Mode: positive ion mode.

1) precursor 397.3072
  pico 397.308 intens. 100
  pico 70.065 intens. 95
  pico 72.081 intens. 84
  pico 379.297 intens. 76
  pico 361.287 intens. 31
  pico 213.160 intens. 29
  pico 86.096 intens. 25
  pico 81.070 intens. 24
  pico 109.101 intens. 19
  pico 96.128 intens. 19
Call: Tentative composition C22H41N2O4+. Another ion of the same compound would help confirm this. Elutes at 4.3 min.
Peak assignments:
- 70.065 C4H8N+
- 72.081 C4H10N+
- 81.070 C6H9+
- 86.096 C5H12N+
- 109.101 C8H13+
- 213.160 C11H21N2O2+
- 379.297 C22H39N2O3+ (loss of H2O)
- 397.308 C22H41N2O4+ precursor

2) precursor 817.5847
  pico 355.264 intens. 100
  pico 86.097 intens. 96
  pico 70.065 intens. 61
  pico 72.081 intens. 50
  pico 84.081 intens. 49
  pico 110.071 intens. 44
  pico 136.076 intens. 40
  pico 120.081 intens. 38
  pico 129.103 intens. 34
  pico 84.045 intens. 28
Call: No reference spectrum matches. No confident formula. Low-mass fragments fit 136.076 C8H10NO+, 129.103 C6H13N2O+, 120.081 C8H10N+, 110.071 C5H8N3+, 86.097 C5H12N+, 84.081 C5H10N+, 84.045 C4H6NO+, 72.081 C4H10N+, 70.065 C4H8N+. Elutes at 4.5 min.

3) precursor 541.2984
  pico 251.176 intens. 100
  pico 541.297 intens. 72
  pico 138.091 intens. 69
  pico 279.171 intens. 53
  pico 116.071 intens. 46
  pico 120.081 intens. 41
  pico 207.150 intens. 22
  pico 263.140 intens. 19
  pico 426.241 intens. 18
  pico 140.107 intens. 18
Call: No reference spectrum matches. No confident formula. Low-mass fragments fit 138.091 C8H12NO+, 120.081 C8H10N+, 116.071 C5H10NO2+. Elutes at 4.6 min.

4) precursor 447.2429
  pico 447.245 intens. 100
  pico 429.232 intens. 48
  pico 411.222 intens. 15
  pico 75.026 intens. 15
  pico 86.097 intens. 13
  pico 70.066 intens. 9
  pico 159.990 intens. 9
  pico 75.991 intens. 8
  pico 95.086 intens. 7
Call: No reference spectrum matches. Candidate ion formulas, none certain: C23H35N4O3S+ (81% of fragment height). Mass differences fit H2O to 429.232, 2 H2O to 411.222. Low-mass fragments fit 95.086 C7H11+, 86.097 C5H12N+, 70.066 C4H8N+. Elutes at 4.5 min.

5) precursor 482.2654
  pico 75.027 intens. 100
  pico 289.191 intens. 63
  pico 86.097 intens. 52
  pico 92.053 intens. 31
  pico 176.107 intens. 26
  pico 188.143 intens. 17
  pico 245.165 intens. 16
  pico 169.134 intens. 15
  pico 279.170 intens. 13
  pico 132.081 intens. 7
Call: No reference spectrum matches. No confident formula. Low-mass fragments fit 169.134 C9H17N2O+, 132.081 C9H10N+, 86.097 C5H12N+. Elutes at 4.8 min.

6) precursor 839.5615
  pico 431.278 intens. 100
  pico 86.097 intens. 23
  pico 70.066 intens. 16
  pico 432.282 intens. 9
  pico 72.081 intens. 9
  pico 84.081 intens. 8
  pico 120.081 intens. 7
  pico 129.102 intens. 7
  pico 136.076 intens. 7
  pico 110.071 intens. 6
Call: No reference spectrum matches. No confident formula. Low-mass fragments fit 136.076 C8H10NO+, 120.081 C8H10N+, 110.071 C5H8N3+, 86.097 C5H12N+, 84.081 C5H10N+, 72.081 C4H10N+, 70.066 C4H8N+. Elutes at 4.5 min.

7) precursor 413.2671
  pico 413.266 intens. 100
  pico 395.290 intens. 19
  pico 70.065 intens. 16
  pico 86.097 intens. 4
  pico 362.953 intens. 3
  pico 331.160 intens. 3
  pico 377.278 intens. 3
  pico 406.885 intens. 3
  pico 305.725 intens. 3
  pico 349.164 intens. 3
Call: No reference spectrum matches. No confident formula. Low-mass fragments fit 86.097 C5H12N+, 70.065 C4H8N+. Elutes at 4.3 min.

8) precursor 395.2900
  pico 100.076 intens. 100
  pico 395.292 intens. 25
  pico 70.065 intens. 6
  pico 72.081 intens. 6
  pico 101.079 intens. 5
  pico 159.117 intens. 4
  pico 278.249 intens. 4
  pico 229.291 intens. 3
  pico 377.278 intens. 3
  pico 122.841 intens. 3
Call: Tentative composition C22H39N2O4+. A better scan would help confirm this. Elutes at 4.8 min.
Peak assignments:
- 70.065 C4H8N+
- 72.081 C4H10N+
- 100.076 C5H10NO+
- 395.292 C22H39N2O4+ precursor

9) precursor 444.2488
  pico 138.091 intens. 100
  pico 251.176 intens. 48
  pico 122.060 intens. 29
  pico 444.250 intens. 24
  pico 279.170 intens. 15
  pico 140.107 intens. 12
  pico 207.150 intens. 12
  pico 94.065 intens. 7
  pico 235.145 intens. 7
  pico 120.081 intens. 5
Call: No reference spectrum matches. Candidate ion formulas, none certain: C24H34N3O5+ (94% of fragment height). Top candidate: [M+H]+ of C24H33N3O5. Under C24H34N3O5+: peaks explained: 279.170 C15H23N2O3+, 251.176 C14H23N2O2+, 235.145 C13H19N2O2+, 207.150 C12H19N2O+, 140.107 C8H14NO+, 138.091 C8H12NO+, 122.060 C7H8NO+, 120.081 C8H10N+, 94.065 C6H8N+. Elutes at 4.6 min.

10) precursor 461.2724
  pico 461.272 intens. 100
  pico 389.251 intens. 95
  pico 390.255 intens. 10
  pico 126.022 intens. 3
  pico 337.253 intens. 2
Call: C21H42NaO9+; most likely C21H42O9 as [M+Na]+. No structure assigned. A better scan would help confirm this. Elutes at 4.2 min.
Peak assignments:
- 389.251 C18H38NaO7+ (loss of C3H4O2)
- 461.272 C21H42NaO9+ precursor
Candidates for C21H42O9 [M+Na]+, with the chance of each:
- CC(O)COC(C)COC(C)COC(C)COC(C)COC(C)COCCC(=O)O: 17%
- CC(O)COC(C)COC(C)COC(C)COC(C)COC(C)COC(C)C(=O)O (in silico): 8%
- not listed: 75%

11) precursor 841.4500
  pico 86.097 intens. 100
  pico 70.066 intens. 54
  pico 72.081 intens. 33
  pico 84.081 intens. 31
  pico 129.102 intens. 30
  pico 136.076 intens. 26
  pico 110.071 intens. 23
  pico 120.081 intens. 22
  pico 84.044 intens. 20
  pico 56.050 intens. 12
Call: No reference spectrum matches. No confident formula. Low-mass fragments fit 136.076 C8H10NO+, 129.102 C6H13N2O+, 120.081 C8H10N+, 110.071 C5H8N3+, 86.097 C5H12N+, 84.081 C5H10N+, 84.044 C4H6NO+, 72.081 C4H10N+, 70.066 C4H8N+, 56.050 C3H6N+. Elutes at 4.3 min.

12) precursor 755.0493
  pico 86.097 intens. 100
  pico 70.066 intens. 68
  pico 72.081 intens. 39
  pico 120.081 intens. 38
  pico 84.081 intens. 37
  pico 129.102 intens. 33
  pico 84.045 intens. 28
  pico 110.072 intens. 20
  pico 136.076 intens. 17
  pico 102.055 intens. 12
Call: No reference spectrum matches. No confident formula. Low-mass fragments fit 136.076 C8H10NO+, 129.102 C6H13N2O+, 120.081 C8H10N+, 110.072 C5H8N3+, 102.055 C4H8NO2+, 86.097 C5H12N+, 84.081 C5H10N+, 84.045 C4H6NO+, 72.081 C4H10N+, 70.066 C4H8N+. Elutes at 4.3 min.

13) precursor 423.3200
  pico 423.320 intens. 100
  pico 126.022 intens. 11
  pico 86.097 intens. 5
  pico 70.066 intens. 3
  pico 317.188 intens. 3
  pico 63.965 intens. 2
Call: Tentative composition C22H44N2NaO4+. Another ion of the same compound would help confirm this. Elutes at 4.3 min.

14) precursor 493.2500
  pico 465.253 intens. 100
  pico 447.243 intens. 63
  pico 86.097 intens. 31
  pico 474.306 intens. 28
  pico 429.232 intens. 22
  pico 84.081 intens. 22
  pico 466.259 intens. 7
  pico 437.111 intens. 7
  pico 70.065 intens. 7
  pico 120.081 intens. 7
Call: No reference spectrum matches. Candidate ion formulas, none certain: C32H33N2O3+ (60% of fragment height). Low-mass fragments fit 120.081 C8H10N+, 86.097 C5H12N+, 84.081 C5H10N+, 70.065 C4H8N+. Elutes at 4.5 min.

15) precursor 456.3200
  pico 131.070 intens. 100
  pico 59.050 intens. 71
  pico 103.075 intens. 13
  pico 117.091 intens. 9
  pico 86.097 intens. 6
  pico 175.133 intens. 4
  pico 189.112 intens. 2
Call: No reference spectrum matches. No confident formula. Low-mass fragments fit 131.070 C6H11O3+, 117.091 C6H13O2+, 103.075 C5H11O2+, 86.097 C5H12N+, 59.050 C3H7O+. Elutes at 4.2 min.

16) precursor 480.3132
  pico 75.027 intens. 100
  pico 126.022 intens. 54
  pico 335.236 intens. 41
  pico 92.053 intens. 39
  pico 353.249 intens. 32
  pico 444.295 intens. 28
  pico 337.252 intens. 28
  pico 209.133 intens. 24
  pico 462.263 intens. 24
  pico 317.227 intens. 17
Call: C27H46NO4S+; most likely C27H45NO4S as [M+H]+. No structure assigned. Class: Steroids and steroid derivatives. Elutes at 4.7 min.
Peak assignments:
- 75.027 C3H7S+
- 92.053 C3H10NS+
- 126.022 C2H8NO3S+
- 209.133 C16H17+
- 317.227 C24H29+
- 335.236 C24H31O+
- 337.252 C24H33O+
- 353.249 C24H33O2+
- 444.295 C27H42NO2S+ (loss of 2 H2O)
Candidates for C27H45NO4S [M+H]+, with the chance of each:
- CSCCNC(=O)CCC(C)C1CCC2C3C(O)CC4CC(O)CCC4(C)C3CC(=O)C12C (in silico): 22%
- not listed: 78%

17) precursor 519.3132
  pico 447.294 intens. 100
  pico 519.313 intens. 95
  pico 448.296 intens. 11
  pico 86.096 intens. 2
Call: Tentatively CCCCCCCOCCOCCOCCOCCOCCOCCOCCOCCC(=O)O (C24H48O10, [M+Na]+). Elutes at 4.6 min.
Peak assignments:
- 447.294 C21H44NaO8+ (loss of C3H4O2)
- 519.313 C24H48NaO10+ precursor
Candidates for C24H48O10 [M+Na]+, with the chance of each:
- CCCCCCCOCCOCCOCCOCCOCCOCCOCCOCCC(=O)O: 62%
- not listed: 38%

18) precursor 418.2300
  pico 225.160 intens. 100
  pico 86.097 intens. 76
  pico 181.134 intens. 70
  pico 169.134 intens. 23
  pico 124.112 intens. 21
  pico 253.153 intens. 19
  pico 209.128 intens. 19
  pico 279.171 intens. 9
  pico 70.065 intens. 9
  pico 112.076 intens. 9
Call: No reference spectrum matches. No confident formula. Low-mass fragments fit 169.134 C9H17N2O+, 124.112 C8H14N+, 112.076 C6H10NO+, 86.097 C5H12N+, 70.065 C4H8N+. Elutes at 4.3 min.

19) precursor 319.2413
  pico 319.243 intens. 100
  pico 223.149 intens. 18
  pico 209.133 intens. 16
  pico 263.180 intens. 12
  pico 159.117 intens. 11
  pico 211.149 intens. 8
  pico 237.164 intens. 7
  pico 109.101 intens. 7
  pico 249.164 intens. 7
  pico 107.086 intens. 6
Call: Tentative composition C24H31+. A better scan would help confirm this. Elutes at 4.4 min.
Peak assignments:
- 107.086 C8H11+
- 109.101 C8H13+
- 159.117 C12H15+
- 209.133 C16H17+
- 211.149 C16H19+
- 223.149 C17H19+ (loss of C7H12)
- 237.164 C18H21+ (loss of C6H10)
- 249.164 C19H21+ (loss of C5H10)
- 263.180 C20H23+ (loss of C4H8)
- 319.243 C24H31+ precursor

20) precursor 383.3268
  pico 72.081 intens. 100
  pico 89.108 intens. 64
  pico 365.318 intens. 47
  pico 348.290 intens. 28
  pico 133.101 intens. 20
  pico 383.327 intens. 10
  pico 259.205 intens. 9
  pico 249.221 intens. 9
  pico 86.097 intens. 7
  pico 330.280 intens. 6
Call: A weak lead: FA 18:2;O2 amide of putrescine, C22H42N2O3, [M+H]+. Elutes at 4.4 min.
Peak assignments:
- 72.081 C4H10N+
- 86.097 C5H12N+
- 89.108 C4H13N2+
- 133.101 C10H13+
- 249.221 C17H29O+
- 330.280 C22H36NO+ (loss of 2 H2O + NH3)
- 348.290 C22H38NO2+ (loss of H2O + NH3)
- 365.318 C22H41N2O2+ (loss of H2O)
- 383.327 C22H43N2O3+ precursor

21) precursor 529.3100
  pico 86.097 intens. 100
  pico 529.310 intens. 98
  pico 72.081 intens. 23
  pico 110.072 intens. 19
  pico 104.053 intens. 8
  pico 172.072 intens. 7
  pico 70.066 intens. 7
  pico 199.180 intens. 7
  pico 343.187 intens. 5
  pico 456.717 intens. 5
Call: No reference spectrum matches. No confident formula. Low-mass fragments fit 172.072 C6H10N3O3+, 110.072 C5H8N3+, 86.097 C5H12N+, 72.081 C4H10N+, 70.066 C4H8N+. Elutes at 4.5 min.

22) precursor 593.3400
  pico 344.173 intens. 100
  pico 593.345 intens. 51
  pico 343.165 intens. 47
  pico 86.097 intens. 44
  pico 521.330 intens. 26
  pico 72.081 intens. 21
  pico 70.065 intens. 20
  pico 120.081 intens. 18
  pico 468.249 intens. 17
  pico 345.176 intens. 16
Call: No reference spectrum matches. No confident formula. Low-mass fragments fit 120.081 C8H10N+, 86.097 C5H12N+, 72.081 C4H10N+, 70.065 C4H8N+. Elutes at 4.4 min.

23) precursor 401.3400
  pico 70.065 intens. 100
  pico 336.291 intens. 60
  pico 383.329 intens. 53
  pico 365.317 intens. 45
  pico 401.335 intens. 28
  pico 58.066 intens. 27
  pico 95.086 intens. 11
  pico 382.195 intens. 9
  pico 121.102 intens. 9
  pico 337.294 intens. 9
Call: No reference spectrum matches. No confident formula. Mass differences fit H2O to 383.329. Low-mass fragments fit 121.102 C9H13+, 95.086 C7H11+, 70.065 C4H8N+, 58.066 C3H8N+. Elutes at 4.7 min.

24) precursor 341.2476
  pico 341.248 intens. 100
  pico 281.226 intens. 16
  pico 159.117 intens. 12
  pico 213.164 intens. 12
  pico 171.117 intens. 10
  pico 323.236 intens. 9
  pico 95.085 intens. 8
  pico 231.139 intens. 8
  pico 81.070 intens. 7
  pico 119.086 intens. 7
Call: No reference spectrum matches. No confident formula. Mass differences fit H2O to 323.236, C2H4O2 to 281.226. Low-mass fragments fit 171.117 C13H15+, 159.117 C12H15+, 119.086 C9H11+, 95.085 C7H11+, 81.070 C6H9+. Elutes at 4.5 min.

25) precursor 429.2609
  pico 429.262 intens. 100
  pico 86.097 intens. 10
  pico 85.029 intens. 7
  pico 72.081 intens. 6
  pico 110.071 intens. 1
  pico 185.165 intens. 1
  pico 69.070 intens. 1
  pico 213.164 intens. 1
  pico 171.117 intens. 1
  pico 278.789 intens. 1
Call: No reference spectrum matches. Candidate ion formulas, none certain: C22H33N6O3+ (82% of fragment height). Low-mass fragments fit 171.117 C13H15+, 110.071 C5H8N3+, 86.097 C5H12N+, 85.029 C4H5O2+, 72.081 C4H10N+, 69.070 C5H9+. Elutes at 4.8 min.

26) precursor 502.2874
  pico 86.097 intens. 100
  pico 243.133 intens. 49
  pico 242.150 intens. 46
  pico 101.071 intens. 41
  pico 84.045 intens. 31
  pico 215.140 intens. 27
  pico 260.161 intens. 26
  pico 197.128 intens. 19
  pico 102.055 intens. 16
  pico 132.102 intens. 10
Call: C22H40N5O8+; most likely C22H39N5O8 as [M+H]+. No structure assigned. Elutes at 4.3 min.
Peak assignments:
- 84.045 C4H6NO+
- 86.097 C5H12N+
- 101.071 C4H9N2O+
- 102.055 C4H8NO2+
- 132.102 C6H14NO2+
- 197.128 C10H17N2O2+
- 215.140 C10H19N2O3+
- 242.150 C11H20N3O3+
- 243.133 C11H19N2O4+
- 260.161 C11H22N3O4+

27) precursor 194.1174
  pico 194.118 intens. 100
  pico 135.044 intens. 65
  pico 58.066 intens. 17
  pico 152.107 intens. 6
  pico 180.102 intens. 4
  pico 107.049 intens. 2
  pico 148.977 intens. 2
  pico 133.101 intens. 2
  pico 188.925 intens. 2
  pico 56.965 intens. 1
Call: Tentatively (4-carboxyphenyl)methyl-trimethylazanium, C[N+](C)(C)Cc1ccc(C(=O)O)cc1 (C11H16NO2, [M]+). Elutes at 4.7 min.
Peak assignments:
- 58.066 C3H8N+
- 135.044 C8H7O2+ (loss of C3H9N)
- 152.107 C9H14NO+ (loss of C2H2O)
- 180.102 C10H14NO2+ (loss of CH2)
- 194.118 C11H16NO2+ precursor
Candidates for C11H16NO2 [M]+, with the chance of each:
- (4-carboxyphenyl)methyl-trimethylazanium, C[N+](C)(C)Cc1ccc(C(=O)O)cc1: 56%
- (3-carboxyphenyl)methyl-trimethylazanium, C[N+](C)(C)Cc1cccc(C(=O)O)c1: 6%
- not listed: 38%

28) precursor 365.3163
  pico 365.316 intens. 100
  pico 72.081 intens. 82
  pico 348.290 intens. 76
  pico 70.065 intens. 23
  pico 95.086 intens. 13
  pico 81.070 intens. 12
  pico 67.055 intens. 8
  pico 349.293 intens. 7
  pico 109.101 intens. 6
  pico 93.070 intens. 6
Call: A weak lead: FA 18:3;O amide of putrescine, C22H40N2O2, [M+H]+. Elutes at 4.5 min.
Peak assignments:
- 67.055 C5H7+
- 70.065 C4H8N+
- 72.081 C4H10N+
- 81.070 C6H9+
- 93.070 C7H9+
- 95.086 C7H11+
- 109.101 C8H13+
- 348.290 C22H38NO2+ (loss of NH3)
- 365.316 C22H41N2O2+ precursor

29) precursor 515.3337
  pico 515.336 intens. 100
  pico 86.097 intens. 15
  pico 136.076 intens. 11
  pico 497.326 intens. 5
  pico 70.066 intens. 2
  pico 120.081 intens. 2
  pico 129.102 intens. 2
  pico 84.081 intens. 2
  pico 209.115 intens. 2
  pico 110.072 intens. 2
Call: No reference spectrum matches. Candidate ion formulas, none certain: C27H43N6O4+ (82% of fragment height). Low-mass fragments fit 136.076 C8H10NO+, 129.102 C6H13N2O+, 120.081 C8H10N+, 110.072 C5H8N3+, 86.097 C5H12N+, 84.081 C5H10N+, 70.066 C4H8N+. Elutes at 4.4 min.

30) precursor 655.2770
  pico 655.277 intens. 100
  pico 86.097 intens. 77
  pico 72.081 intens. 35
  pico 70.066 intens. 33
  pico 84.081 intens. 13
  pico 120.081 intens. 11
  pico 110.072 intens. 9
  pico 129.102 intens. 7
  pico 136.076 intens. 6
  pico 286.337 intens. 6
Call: Tentative composition C36H39N4O8+. A better scan would help confirm this. Elutes at 4.8 min.
Peak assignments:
- 70.066 C4H8N+
- 72.081 C4H10N+
- 84.081 C5H10N+
- 86.097 C5H12N+
- 110.072 C5H8N3+
- 120.081 C8H10N+
- 129.102 C6H13N2O+
- 136.076 C8H10NO+
- 655.277 C36H39N4O8+ precursor

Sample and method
Sample origin: Mus musculus
MS platform: Q Exactive
Preparation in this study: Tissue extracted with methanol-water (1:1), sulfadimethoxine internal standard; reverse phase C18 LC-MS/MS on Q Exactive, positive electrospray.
Sample metadata: method: reverse phase C18, positive ESI, Q Exactive; material: caecum; extract: methanol-water (1:1)
Project: ABX 3D Mouse Plates 1-16
Tags: 3DMouse
